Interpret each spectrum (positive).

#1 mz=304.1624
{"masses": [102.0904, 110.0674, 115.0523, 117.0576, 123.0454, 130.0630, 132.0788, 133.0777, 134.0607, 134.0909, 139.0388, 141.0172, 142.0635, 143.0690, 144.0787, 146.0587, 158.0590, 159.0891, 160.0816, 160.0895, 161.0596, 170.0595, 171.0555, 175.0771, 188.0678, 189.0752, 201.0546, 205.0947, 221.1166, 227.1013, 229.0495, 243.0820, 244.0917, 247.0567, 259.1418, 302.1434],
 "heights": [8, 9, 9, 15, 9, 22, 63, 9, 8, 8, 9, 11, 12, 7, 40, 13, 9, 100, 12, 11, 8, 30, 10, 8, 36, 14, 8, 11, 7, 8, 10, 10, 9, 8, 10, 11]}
Tentatively Val-trp, CC(C)C(N)C(=O)NC(Cc1c[nH]c2ccccc12)C(=O)O or a related isomer (C16H21N3O3, [M+H]+). Class: Carboxylic acids and derivatives. A better scan would help confirm this. Eluted at 2.8 min.
Structure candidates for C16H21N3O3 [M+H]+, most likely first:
Val-trp, CC(C)C(N)C(=O)NC(Cc1c[nH]c2ccccc12)C(=O)O: 0.58
2-(2-aminopentanoylamino)-3-(1H-indol-3-yl)propanoic acid, CCCC(N)C(=O)NC(Cc1c[nH]c2ccccc12)C(=O)O: 0.06
tryptophylvaline, CC(C)C(NC(=O)C(N)Cc1c[nH]c2ccccc12)C(=O)O: 0.03
none of these: 0.33
Peaks:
259.1418 C15H19N2O2+ (loss of CH3NO)
221.1166 C13H17O3+ (loss of C3H5N3)
201.0546 C12H9O3+ (loss of C4H13N3)
175.0771 C11H11O2+ (loss of C5H11N3O)
171.0555 C10H7N2O+ (loss of C6H15NO2)
170.0595 C11H8NO+ (loss of C5H14N2O2)
161.0596 C10H9O2+ (loss of C6H13N3O)
158.0590 C10H8NO+ (loss of C6H14N2O2)
146.0587 C9H8NO+ (loss of C7H14N2O2)
142.0635 C10H8N+ (loss of C6H14N2O3)
139.0388 C7H7O3+ (loss of C9H15N3)
134.0909 C4H12N3O2+ (loss of C12H10O)
134.0607 C8H8NO+ (loss of C8H14N2O2)
133.0777 C8H9N2+ (loss of C8H13NO3)
123.0454 C7H7O2+ (loss of C9H15N3O)
102.0904 C5H12NO+

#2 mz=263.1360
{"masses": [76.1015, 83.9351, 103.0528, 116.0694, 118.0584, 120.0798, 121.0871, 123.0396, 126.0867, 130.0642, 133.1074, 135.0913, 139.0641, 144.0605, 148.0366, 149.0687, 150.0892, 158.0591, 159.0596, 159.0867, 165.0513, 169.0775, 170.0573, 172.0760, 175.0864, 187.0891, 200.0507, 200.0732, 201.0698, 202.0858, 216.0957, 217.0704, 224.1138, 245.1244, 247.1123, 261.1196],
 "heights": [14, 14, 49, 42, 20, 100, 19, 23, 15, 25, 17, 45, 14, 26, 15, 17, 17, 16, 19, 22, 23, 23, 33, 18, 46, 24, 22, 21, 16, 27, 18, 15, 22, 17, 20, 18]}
Precursor loses H2O to 245.1244. Low-mass fragments fit 116.0694 C5H10NO2+. Formula: undetermined. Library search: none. Eluted at 2.6 min.

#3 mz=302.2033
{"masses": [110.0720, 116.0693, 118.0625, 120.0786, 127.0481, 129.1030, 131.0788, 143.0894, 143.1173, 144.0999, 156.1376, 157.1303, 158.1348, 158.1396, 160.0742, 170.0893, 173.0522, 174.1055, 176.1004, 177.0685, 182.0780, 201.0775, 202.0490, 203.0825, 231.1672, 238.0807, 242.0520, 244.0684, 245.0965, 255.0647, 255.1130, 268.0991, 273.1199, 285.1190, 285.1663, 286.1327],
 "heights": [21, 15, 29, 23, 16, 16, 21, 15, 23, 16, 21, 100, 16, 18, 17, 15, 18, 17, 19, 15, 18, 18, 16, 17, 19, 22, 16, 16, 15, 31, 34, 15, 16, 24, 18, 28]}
Tentative composition C14H28N3O4+. A better scan would help confirm this. Much of the strong signal is not assigned to this ion. Eluted at 2.6 min.

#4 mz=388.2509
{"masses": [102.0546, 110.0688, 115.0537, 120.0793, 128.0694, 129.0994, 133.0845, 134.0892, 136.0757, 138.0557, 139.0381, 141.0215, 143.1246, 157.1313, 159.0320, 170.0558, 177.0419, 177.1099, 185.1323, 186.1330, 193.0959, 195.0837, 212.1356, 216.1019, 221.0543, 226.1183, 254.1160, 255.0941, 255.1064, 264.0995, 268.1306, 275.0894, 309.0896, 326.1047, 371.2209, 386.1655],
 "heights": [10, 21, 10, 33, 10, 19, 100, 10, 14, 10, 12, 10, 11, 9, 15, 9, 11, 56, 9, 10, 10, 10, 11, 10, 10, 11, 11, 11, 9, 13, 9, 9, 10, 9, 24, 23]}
The ion is C16H38NO9+. A better scan would help confirm this. Eluted at 3.2 min.

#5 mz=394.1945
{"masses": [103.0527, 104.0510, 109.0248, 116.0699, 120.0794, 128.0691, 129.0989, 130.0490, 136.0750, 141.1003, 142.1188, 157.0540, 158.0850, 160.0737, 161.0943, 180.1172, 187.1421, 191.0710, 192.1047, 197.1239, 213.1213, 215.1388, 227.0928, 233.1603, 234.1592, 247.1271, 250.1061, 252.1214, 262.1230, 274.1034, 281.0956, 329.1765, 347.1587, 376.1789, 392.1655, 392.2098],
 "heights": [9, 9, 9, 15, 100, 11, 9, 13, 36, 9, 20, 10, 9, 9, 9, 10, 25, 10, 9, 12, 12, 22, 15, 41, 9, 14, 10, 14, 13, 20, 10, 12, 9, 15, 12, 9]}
Likely formula C19H27N3O6 ([M+H]+, ion C19H28N3O6+). A better scan would help confirm this. Eluted at 2.7 min.
Peaks:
347.1587 C18H23N2O5+ (loss of CH5NO)
274.1034 C10H16N3O6+ (loss of C9H12)
262.1230 C18H16NO+ (loss of CH12N2O5)
247.1271 C10H19N2O5+ (loss of C9H9NO)
234.1592 C13H20N3O+ (loss of C6H8O5)
227.0928 C11H15O5+ (loss of C8H13N3O)
215.1388 C10H19N2O3+ (loss of C9H9NO3)
213.1213 C10H17N2O3+ (loss of C9H11NO3)
191.0710 C11H11O3+
187.1421 C9H19N2O2+
136.0750 C8H10NO+
130.0490 C5H8NO3+
128.0691 C6H10NO2+
120.0794 C8H10N+
116.0699 C5H10NO2+
104.0510 C7H6N+
103.0527 C8H7+

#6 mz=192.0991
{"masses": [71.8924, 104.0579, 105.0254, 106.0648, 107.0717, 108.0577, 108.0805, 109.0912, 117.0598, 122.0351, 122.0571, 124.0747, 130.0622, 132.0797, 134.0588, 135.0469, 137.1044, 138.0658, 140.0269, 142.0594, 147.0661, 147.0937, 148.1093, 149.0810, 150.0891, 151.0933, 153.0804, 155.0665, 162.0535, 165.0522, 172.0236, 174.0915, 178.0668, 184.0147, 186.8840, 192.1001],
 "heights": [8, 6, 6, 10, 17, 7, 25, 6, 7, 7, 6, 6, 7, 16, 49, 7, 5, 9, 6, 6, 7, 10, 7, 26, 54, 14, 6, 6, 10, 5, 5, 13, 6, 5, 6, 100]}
Precursor loses C2H2O to 150.0891, CO2 to 148.1093, C2H4O2 to 132.0797. Formula: undetermined. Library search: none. Eluted at 2.6 min.

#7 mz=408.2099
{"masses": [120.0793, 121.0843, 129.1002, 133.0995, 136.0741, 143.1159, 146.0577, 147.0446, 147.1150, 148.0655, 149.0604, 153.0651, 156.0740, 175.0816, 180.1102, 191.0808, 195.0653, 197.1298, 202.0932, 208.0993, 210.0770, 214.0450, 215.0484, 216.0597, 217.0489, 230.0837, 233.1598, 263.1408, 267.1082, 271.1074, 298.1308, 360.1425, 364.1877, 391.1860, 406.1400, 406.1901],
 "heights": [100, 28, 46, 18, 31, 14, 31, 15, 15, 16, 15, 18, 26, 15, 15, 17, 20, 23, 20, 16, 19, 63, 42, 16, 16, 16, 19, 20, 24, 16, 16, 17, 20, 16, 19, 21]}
Tentative composition C20H30N3O6+. A better scan would help confirm this. Eluted at 3.0 min.
Structure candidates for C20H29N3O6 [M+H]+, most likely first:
Phe-Leu-Glu, CC(C)CC(NC(=O)C(N)Cc1ccccc1)C(=O)NC(CCC(=O)O)C(=O)O: 0.14
Phe-Ile-Glu, CCC(C)C(NC(=O)C(N)Cc1ccccc1)C(=O)NC(CCC(=O)O)C(=O)O: 0.05
Phe-Glu-Leu, CC(C)CC(NC(=O)C(CCC(=O)O)NC(=O)C(N)Cc1ccccc1)C(=O)O: 0.03
none of these: 0.78
Peaks:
391.1860 C20H27N2O6+ (loss of NH3)
364.1877 C18H26N3O5+ (loss of C2H4O)
298.1308 C14H20NO6+ (loss of C6H10N2)
230.0837 C13H12NO3+ (loss of C7H18N2O3)
217.0489 C12H9O4+ (loss of C8H21N3O2)
216.0597 C7H10N3O5+ (loss of C13H20O)
214.0450 C7H8N3O5+ (loss of C13H22O)
210.0770 C10H12NO4+ (loss of C10H18N2O2)
197.1298 C10H17N2O2+
195.0653 C10H11O4+
191.0808 C10H11N2O2+
153.0651 C7H9N2O2+
149.0604 C9H9O2+
147.1150 C11H15+
147.0446 C9H7O2+
136.0741 C8H10NO+
133.0995 C10H13+
120.0793 C8H10N+

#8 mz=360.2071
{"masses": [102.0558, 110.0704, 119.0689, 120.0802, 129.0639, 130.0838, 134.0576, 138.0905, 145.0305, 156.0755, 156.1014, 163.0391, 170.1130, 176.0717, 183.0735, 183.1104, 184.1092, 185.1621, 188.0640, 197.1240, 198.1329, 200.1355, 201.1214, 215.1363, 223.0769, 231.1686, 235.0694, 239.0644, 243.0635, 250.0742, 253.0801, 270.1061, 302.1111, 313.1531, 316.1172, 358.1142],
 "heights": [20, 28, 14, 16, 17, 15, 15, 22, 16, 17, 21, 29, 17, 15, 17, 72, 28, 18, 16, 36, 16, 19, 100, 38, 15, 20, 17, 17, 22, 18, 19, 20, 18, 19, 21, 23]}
Low-mass fragments fit 119.0689 C5H11O3+, 102.0558 C4H8NO2+. Formula: undetermined. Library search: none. Eluted at 2.5 min.

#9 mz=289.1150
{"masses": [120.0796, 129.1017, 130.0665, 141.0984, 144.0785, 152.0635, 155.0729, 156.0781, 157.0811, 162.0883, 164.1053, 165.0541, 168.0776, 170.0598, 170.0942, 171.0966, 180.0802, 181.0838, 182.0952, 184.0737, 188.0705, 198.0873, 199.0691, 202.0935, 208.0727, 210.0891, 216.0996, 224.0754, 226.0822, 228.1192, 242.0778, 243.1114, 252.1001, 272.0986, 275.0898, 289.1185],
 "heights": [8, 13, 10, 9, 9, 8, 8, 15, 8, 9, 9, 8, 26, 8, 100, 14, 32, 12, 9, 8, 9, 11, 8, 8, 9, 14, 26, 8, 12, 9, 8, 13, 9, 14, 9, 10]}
Likely formula C15H16N2O4 ([M+H]+, ion C15H17N2O4+). A better scan would help confirm this. Eluted at 2.9 min.
Structure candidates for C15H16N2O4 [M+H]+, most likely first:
O=C(O)CCC1NC(C(=O)O)Cc2c1[nH]c1ccccc21: 0.39
O=C(O)CCC1(C(=O)O)NCCc2c1[nH]c1ccccc21: 0.07
none of these: 0.54
Peaks:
289.1185 precursor
243.1114 C14H15N2O2+ (loss of CH2O2)
216.0996 C13H14NO2+ (loss of C2H3NO2)
199.0691 C8H11N2O4+ (loss of C7H6)
188.0705 C11H10NO2+ (loss of C4H7NO2)
182.0952 C13H12N+ (loss of C2H5NO4)
180.0802 C13H10N+ (loss of C2H7NO4)
170.0598 C11H8NO+ (loss of C4H9NO3)
165.0541 C9H9O3+ (loss of C6H8N2O)
164.1053 C10H14NO+ (loss of C5H3NO3)
130.0665 C9H8N+ (loss of C6H9NO4)
120.0796 C8H10N+ (loss of C7H7NO4)

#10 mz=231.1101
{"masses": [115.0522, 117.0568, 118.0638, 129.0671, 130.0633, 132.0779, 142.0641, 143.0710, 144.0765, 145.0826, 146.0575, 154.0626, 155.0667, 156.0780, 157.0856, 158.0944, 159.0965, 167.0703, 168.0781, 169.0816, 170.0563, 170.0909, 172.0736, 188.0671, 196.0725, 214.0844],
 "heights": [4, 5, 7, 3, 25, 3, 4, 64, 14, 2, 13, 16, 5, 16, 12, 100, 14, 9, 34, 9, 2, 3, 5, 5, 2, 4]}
Tentative composition C13H15N2O2+. A better scan would help confirm this. Much of the strong signal is not assigned to this ion. Eluted at 2.7 min.

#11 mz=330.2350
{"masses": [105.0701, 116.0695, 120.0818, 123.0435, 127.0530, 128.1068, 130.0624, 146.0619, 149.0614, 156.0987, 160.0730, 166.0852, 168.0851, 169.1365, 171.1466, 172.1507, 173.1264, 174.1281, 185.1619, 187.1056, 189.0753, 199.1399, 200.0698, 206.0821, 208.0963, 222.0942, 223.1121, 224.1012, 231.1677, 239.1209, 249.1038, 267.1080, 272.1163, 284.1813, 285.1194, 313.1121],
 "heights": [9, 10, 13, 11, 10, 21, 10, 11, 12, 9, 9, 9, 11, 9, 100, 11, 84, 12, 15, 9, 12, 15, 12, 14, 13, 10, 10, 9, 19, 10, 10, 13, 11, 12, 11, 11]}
Tentative composition C16H32N3O4+. A better scan would help confirm this. Much of the strong signal is not assigned to this ion. Eluted at 3.2 min.

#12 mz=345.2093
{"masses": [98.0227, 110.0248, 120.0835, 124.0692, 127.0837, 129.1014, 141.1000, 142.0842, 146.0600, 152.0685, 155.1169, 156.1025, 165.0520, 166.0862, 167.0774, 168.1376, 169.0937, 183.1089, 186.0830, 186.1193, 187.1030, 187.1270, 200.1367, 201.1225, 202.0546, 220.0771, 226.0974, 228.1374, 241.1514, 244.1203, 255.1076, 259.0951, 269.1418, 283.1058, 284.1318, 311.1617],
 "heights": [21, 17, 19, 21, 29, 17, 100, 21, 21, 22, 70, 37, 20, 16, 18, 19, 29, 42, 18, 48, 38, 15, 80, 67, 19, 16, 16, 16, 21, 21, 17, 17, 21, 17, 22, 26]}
Likely formula C15H28N4O5 ([M+H]+, ion C15H29N4O5+). A better scan would help confirm this. Eluted at 2.5 min.
Peaks:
241.1514 C7H21N4O5+ (loss of C8H8)
201.1225 C9H17N2O3+ (loss of C6H12N2O2)
183.1089 C4H15N4O4+ (loss of C11H14O)
168.1376 C10H18NO+ (loss of C5H11N3O4)
166.0862 C9H12NO2+ (loss of C6H17N3O3)
165.0520 C4H9N2O5+ (loss of C11H20N2)
156.1025 C8H14NO2+ (loss of C7H15N3O3)
155.1169 C8H15N2O+ (loss of C7H14N2O4)
146.0600 C9H8NO+ (loss of C6H21N3O4)
129.1014 C6H13N2O+
110.0248 C5H4NO2+
98.0227 C4H4NO2+

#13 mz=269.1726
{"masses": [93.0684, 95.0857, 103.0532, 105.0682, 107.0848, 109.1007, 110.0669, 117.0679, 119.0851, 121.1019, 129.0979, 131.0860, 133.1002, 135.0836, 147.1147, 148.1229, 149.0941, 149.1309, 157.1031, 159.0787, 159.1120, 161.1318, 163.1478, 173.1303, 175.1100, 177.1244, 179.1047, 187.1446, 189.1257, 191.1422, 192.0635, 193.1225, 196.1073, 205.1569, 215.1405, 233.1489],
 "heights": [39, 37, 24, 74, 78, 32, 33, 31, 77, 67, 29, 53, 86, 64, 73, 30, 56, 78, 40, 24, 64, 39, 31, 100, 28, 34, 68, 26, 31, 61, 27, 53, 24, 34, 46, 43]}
Tentative composition C15H25O4+. Eluted at 3.0 min.
Peaks:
215.1405 C15H19O+ (loss of 3 H2O)
205.1569 C14H21O+ (loss of CH2O2 + H2O)
193.1225 C12H17O2+ (loss of C3H8O2)
191.1422 C13H19O+ (loss of C2H6O3)
189.1257 C13H17O+ (loss of C2H8O3)
179.1047 C11H15O2+ (loss of C4H10O2)
175.1100 C12H15O+ (loss of C3H10O3)
163.1478 C12H19+ (loss of C3H6O4)
161.1318 C12H17+ (loss of C3H8O4)
157.1031 C12H13+ (loss of C3H12O4)
149.1309 C11H17+ (loss of C4H8O4)
133.1002 C10H13+ (loss of C5H12O4)
131.0860 C10H11+ (loss of C5H14O4)
121.1019 C9H13+ (loss of C6H12O4)
119.0851 C9H11+ (loss of C6H14O4)
109.1007 C8H13+ (loss of C7H12O4)
107.0848 C8H11+ (loss of C7H14O4)
105.0682 C8H9+ (loss of C7H16O4)
103.0532 C8H7+ (loss of C7H18O4)
95.0857 C7H11+ (loss of C8H14O4)
93.0684 C7H9+ (loss of C8H16O4)

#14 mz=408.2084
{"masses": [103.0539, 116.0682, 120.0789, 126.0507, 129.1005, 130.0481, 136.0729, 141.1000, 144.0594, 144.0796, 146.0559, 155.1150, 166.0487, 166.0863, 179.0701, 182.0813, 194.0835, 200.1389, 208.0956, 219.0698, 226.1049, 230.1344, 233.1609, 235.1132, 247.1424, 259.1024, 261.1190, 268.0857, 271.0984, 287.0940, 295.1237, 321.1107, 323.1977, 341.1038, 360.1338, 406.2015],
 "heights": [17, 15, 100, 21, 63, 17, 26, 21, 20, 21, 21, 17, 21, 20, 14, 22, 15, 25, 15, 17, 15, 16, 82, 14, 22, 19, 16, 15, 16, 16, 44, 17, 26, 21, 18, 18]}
Tentative composition C20H30N3O6+. A better scan would help confirm this. Eluted at 2.8 min.
Structure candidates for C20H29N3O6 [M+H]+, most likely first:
Phe-Leu-Glu, CC(C)CC(NC(=O)C(N)Cc1ccccc1)C(=O)NC(CCC(=O)O)C(=O)O: 0.14
Phe-Ile-Glu, CCC(C)C(NC(=O)C(N)Cc1ccccc1)C(=O)NC(CCC(=O)O)C(=O)O: 0.05
Phe-Glu-Leu, CC(C)CC(NC(=O)C(CCC(=O)O)NC(=O)C(N)Cc1ccccc1)C(=O)O: 0.03
none of these: 0.78
Peaks:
323.1977 C17H27N2O4+ (loss of C3H3NO2)
321.1107 C15H17N2O6+ (loss of C5H13N)
247.1424 C14H19N2O2+ (loss of C6H11NO4)
235.1132 C17H15O+ (loss of C3H15N3O5)
208.0956 C11H14NO3+
200.1389 C9H18N3O2+
182.0813 C9H12NO3+
179.0701 C10H11O3+
166.0863 C9H12NO2+
166.0487 C8H8NO3+
146.0559 C4H8N3O3+
144.0796 C10H10N+
130.0481 C5H8NO3+
129.1005 C6H13N2O+
103.0539 C8H7+

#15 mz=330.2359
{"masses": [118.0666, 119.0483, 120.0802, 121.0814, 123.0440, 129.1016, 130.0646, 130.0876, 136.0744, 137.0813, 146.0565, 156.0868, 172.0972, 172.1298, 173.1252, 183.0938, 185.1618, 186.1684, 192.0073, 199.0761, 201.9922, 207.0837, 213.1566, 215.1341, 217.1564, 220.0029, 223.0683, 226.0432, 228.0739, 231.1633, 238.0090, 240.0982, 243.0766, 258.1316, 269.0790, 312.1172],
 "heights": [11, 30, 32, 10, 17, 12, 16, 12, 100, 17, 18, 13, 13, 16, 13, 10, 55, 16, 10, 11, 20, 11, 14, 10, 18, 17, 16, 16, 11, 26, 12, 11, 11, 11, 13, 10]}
Tentative composition C16H32N3O4+. A better scan would help confirm this. Eluted at 3.0 min.

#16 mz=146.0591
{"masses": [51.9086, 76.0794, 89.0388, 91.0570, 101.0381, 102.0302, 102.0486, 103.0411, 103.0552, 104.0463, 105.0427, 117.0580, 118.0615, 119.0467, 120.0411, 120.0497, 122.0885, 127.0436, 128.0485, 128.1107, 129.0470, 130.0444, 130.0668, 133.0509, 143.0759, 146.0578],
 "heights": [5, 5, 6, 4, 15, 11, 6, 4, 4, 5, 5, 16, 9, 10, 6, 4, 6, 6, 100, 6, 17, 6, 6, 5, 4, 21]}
The ion is C9H8NO+. A better scan would help confirm this. Eluted at 2.9 min.
Peaks:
128.0485 C9H6N+ (loss of H2O)
103.0552 C8H7+ (loss of HNCO)
101.0381 C8H5+ (loss of CH3NO)
89.0388 C7H5+ (loss of C2H3NO)

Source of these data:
Organism: Homo sapiens
Mass spectrometer: maXis
Study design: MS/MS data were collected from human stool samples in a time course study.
Material: stool
Method: maXis instrument, MS/MS
Dataset: Human Stool Study from Human Stool
Tags: Human, Time Course, Stool
